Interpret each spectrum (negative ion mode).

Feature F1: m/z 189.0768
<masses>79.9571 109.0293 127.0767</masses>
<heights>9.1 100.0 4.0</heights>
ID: C8H13O5-; most likely C8H14O5 as [M-H]-. No structure assigned. Confidence 0.88.
Assigned peaks: 109.0293: C6H5O2-

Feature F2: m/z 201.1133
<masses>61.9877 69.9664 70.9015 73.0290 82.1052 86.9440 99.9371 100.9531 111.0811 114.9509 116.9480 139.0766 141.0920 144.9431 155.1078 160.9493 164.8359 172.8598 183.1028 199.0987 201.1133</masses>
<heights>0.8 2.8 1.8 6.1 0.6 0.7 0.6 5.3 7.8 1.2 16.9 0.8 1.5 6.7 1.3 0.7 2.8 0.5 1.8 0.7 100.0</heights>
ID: Losses from the precursor: H2O to 183.1028. By mass alone: 155.1078 C9H15O2-, 141.0920 C8H13O2-, 111.0811 C7H11O-, 73.0290 C3H5O2-.

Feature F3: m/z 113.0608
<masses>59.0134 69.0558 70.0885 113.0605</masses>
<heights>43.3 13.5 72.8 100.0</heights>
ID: C6H9O2-; most likely C6H10O2 as [M-H]-. No structure assigned.
